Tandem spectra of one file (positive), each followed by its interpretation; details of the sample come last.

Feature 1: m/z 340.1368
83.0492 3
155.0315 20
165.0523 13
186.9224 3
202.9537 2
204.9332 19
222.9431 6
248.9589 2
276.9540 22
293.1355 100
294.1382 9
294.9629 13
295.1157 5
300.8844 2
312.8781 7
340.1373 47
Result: Best ion formula, uncertain: C14H23NNaO7+. RT = 4.8 min

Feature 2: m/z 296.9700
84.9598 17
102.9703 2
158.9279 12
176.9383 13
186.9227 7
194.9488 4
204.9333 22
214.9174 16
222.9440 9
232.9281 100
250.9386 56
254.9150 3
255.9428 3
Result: Likely inorganic or metal-containing ion. (p = 0.80). RT = 4.8 min

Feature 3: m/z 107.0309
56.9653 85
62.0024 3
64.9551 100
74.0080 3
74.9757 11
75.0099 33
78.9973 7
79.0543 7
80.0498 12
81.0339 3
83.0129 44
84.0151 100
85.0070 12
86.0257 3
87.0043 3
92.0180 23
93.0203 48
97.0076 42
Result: No confident match or formula. RT = 4.8 min

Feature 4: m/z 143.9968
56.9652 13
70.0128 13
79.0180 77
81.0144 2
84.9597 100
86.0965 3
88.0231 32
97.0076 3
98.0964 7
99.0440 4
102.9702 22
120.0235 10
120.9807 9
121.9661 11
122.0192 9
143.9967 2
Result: Low-mass fragments fit 79.0180 C5H3O+. RT = 4.9 min

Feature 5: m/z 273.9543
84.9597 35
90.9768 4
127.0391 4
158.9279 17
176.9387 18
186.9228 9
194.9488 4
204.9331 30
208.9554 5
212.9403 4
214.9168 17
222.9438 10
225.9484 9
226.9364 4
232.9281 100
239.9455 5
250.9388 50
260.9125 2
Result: Likely inorganic or metal-containing ion. (p = 0.80). RT = 4.9 min

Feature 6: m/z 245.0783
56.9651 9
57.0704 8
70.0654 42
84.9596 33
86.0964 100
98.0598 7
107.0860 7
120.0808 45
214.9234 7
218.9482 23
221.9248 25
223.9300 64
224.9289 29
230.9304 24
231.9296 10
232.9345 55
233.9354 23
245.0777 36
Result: Low-mass fragments fit 107.0860 C8H11+, 86.0964 C5H12N+, 70.0654 C4H8N+, 57.0704 C4H9+. Possible markers: 86.0964 (leucine or isoleucine immonium), 70.0654 (proline immonium). RT = 4.9 min

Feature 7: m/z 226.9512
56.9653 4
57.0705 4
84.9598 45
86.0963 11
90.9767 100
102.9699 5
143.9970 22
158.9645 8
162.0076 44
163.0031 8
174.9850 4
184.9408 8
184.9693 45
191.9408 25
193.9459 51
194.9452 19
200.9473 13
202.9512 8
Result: Likely inorganic or metal-containing ion. (p = 0.80). RT = 4.9 min

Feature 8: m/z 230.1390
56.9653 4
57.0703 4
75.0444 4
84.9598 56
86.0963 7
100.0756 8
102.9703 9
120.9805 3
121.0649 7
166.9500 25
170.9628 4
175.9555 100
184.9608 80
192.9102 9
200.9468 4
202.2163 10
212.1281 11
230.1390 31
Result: Best ion formula, uncertain: C11H20NO4+. Another ion of the same compound would help confirm this. Some main peaks are unassigned, so the spectrum may be mixed. RT = 4.9 min

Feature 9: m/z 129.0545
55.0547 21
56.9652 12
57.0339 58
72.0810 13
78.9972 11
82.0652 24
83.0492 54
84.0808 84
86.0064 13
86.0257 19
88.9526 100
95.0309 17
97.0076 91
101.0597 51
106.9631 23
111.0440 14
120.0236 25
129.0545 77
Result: Mass differences fit H2O to 111.0440, CO to 101.0597, CH2O2 to 83.0492, C2H2O3 to 55.0547. Low-mass fragments fit 111.0440 C6H7O2+, 101.0597 C5H9O2+, 83.0492 C5H7O+, 57.0339 C3H5O+, 55.0547 C4H7+. RT = 4.9 min

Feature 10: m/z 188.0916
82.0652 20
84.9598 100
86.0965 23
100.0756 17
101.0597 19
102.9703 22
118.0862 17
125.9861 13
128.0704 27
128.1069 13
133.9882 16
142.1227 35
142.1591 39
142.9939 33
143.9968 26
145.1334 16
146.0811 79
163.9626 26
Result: Best ion formula, uncertain: C8H14NO4+. Some main peaks are unassigned, so the spectrum may be mixed. RT = 4.9 min

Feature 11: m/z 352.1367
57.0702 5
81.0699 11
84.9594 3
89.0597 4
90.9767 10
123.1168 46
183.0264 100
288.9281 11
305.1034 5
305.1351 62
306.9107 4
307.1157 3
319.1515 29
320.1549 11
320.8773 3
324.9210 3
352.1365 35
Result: Candidate ion formulas, none certain: C15H23NNaO7+, score 0.33; C21H22NO2S+, score 0.31. Low-mass fragments fit 123.1168 C9H15+, 81.0699 C6H9+. RT = 4.9 min

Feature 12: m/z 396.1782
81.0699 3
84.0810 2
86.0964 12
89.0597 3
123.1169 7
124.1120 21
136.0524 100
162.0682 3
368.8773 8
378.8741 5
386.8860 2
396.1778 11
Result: Candidate ion formulas, none certain: C16H31NO8P+, score 0.59; C23H26NO5+, score 0.09. Low-mass fragments fit 124.1120 C8H14N+, 123.1169 C9H15+, 86.0964 C5H12N+. RT = 4.9 min

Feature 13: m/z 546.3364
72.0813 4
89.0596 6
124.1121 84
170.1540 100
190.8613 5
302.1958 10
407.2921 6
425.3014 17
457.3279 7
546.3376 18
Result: Low-mass fragments fit 170.1540 C10H20NO+, 124.1121 C8H14N+, 89.0596 C4H9O2+. RT = 4.9 min

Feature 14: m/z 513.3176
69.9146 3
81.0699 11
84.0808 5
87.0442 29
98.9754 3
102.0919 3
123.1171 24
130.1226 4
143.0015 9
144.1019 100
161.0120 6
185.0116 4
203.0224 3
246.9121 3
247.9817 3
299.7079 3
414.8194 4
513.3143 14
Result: Best ion formula, uncertain: C29H46NaO6+. Another ion of the same compound would help confirm this. Some main peaks are unassigned, so the spectrum may be mixed. RT = 4.9 min

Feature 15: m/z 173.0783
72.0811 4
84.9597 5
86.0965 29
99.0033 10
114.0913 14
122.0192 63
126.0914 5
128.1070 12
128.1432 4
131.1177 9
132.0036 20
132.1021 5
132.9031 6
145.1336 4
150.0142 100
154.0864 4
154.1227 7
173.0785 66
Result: Unknown. RT = 4.9 min

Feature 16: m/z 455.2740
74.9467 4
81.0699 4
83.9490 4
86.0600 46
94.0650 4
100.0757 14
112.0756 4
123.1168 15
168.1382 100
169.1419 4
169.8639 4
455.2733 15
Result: Candidate ion formulas, none certain: C23H39N2O7+, score 0.25. Low-mass fragments fit 123.1168 C9H15+, 100.0757 C5H10NO+, 86.0600 C4H8NO+. RT = 4.9 min

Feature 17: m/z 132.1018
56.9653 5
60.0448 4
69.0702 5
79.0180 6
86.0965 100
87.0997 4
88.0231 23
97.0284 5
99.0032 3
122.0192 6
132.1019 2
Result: [M+H]+ of C6H13NO2; a weak lead is Leucine, CC(C)CC(N)C(=O)O or something close to it. Likely class: Carboxylic acids and derivatives. (p = 0.50). RT = 4.9 min.
Peak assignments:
  69.0702 = C5H9+ loss of CH5NO2
  86.0965 = C5H12N+ loss of CH2O2
  132.1019 = C6H14NO2+ precursor
Chance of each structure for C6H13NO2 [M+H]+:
  Leucine, CC(C)CC(N)C(=O)O (50%)
  Isoleucine, CCC(C)C(N)C(=O)O (8%)
  Norleucine, CCCCC(N)C(=O)O (3%)
  something else (39%)

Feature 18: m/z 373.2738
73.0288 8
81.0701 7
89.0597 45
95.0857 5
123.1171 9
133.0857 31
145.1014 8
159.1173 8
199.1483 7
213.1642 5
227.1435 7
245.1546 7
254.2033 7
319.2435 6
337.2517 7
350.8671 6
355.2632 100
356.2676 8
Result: [M+H-2H2O]+ of C24H40O5; probably cholic acid, CC(CCC(=O)O)C1CCC2C3C(O)CC4CC(O)CCC4(C)C3CC(O)C12C or a near isomer. Likely class: Steroids and steroid derivatives. (p = 0.87). RT = 4.9 min.
Peak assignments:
  73.0288 = C3H5O2+
  81.0701 = C6H9+
  95.0857 = C7H11+
  123.1171 = C9H15+
  145.1014 = C11H13+
  159.1173 = C12H15+
  199.1483 = C15H19+ loss of C9H18O3
  213.1642 = C16H21+ loss of C8H16O3
  227.1435 = C16H19O+ loss of C8H18O2
  245.1546 = C16H21O2+ loss of C8H16O
  319.2435 = C24H31+ loss of 3 H2O
  337.2517 = C24H33O+ loss of 2 H2O
  355.2632 = C24H35O2+ loss of H2O
Chance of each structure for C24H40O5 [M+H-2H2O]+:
  cholic acid, CC(CCC(=O)O)C1CCC2C3C(O)CC4CC(O)CCC4(C)C3CC(O)C12C (29%)
  CC(CCC(=O)O)C1C(O)CC2C3C(O)CC4CCCCC4(C)C3CC(O)C21C (8%)
  CC(CCC(=O)O)C1CCC2C3C(O)CC4(O)CCCCC4(C)C3CC(O)C12C (8%)
  3alpha,12alpha,15alpha-Trihydroxy-5beta-cholan-24-oic Acid, CC(CCC(=O)O)C1CC(O)C2C3CCC4CC(O)CCC4(C)C3CC(O)C12C (4%)
  something else (51%)

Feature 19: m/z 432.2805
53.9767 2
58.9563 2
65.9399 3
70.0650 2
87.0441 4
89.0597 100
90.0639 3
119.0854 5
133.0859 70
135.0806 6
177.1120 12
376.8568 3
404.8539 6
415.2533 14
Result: Likely Nonaethylene glycol, OCCOCCOCCOCCOCCOCCOCCOCCOCCO (C18H38O10, [M+NH4]+). Likely class: Organooxygen compounds. (p = 0.86). RT = 4.9 min.
Peak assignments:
  89.0597 = C4H9O2+
  119.0854 = C9H11+
  133.0859 = C6H13O3+
  135.0806 = C9H11O+
  177.1120 = C8H17O4+
  415.2533 = C18H39O10+ loss of NH3
Chance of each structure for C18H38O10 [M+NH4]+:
  Nonaethylene glycol, OCCOCCOCCOCCOCCOCCOCCOCCOCCO (86%)
  something else (14%)

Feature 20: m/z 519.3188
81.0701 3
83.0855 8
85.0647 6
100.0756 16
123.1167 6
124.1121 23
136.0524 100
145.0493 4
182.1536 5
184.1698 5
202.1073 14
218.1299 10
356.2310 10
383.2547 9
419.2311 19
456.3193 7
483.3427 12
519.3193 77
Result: Candidate ion formulas, none certain: C25H48N2O7P+, score 0.30. Mass differences fit HCl to 483.3427. Low-mass fragments fit 124.1121 C8H14N+, 123.1167 C9H15+, 100.0756 C5H10NO+, 85.0647 C5H9O+, 83.0855 C6H11+. RT = 5.0 min

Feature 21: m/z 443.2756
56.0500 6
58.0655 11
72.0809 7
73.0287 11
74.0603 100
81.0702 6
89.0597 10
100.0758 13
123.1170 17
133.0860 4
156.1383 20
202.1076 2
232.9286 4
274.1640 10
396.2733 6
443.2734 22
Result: Ion C22H39N2O7+, likely [M+H]+ of C22H38N2O7; structure open. (p = 0.76). RT = 5.0 min.
Peak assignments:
  56.0500 = C3H6N+
  58.0655 = C3H8N+
  72.0809 = C4H10N+
  73.0287 = C3H5O2+
  74.0603 = C3H8NO+
  81.0702 = C6H9+
  89.0597 = C4H9O2+
  100.0758 = C5H10NO+
  123.1170 = C9H15+
  133.0860 = C6H13O3+
  156.1383 = C9H18NO+
  274.1640 = C13H24NO5+ loss of C9H15NO2
  443.2734 = C22H39N2O7+ precursor

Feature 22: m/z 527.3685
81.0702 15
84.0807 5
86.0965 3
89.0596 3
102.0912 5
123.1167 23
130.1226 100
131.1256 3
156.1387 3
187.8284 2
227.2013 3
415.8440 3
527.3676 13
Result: Best ion formula, uncertain: C28H51N2O7+. Another ion of the same compound would help confirm this. (p = 0.61). RT = 5.0 min.
Peak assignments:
  81.0702 = C6H9+
  84.0807 = C5H10N+
  102.0912 = C5H12NO+
  123.1167 = C9H15+
  130.1226 = C7H16NO+
  527.3676 = C28H51N2O7+ precursor

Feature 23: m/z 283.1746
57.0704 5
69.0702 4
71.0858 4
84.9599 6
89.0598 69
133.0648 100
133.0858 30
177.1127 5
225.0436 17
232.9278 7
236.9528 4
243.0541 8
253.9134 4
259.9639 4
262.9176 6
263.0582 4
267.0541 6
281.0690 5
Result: [M+H]+ of C12H26O7; best candidate, uncertain: Hexaethylene glycol, OCCOCCOCCOCCOCCOCCO. (p = 0.60). RT = 5.0 min.
Peak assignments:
  57.0704 = C4H9+
  69.0702 = C5H9+
  89.0598 = C4H9O2+ loss of C8H18O5
  133.0648 = C9H9O+ loss of C3H18O6
  133.0858 = C6H13O3+ loss of C6H14O4
  177.1127 = C8H17O4+ loss of C4H10O3
Chance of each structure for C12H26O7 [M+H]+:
  Hexaethylene glycol, OCCOCCOCCOCCOCCOCCO (60%)
  something else (40%)

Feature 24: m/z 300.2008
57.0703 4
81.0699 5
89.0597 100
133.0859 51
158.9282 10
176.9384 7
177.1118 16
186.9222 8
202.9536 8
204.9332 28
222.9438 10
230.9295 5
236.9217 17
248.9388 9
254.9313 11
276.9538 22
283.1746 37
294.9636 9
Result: Likely Hexaethylene glycol, OCCOCCOCCOCCOCCOCCO (C12H26O7, [M+NH4]+). (p = 0.81). RT = 5.0 min.
Peak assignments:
  57.0703 = C4H9+
  81.0699 = C6H9+
  89.0597 = C4H9O2+
  133.0859 = C6H13O3+ loss of C6H17NO4
  283.1746 = C12H27O7+ loss of NH3
Chance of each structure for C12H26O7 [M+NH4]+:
  Hexaethylene glycol, OCCOCCOCCOCCOCCOCCO (81%)
  something else (19%)

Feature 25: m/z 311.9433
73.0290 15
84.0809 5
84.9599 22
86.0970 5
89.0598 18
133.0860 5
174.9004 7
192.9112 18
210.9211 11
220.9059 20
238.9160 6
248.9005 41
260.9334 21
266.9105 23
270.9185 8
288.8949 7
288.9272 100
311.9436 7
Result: Likely inorganic or metal-containing ion. (p = 0.80). RT = 5.0 min

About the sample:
Mass spectrometer: Q Exactive
Study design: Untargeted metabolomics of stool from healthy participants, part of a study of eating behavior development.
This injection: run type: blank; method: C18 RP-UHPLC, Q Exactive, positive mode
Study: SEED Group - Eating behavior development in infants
Tags: Metabolomics
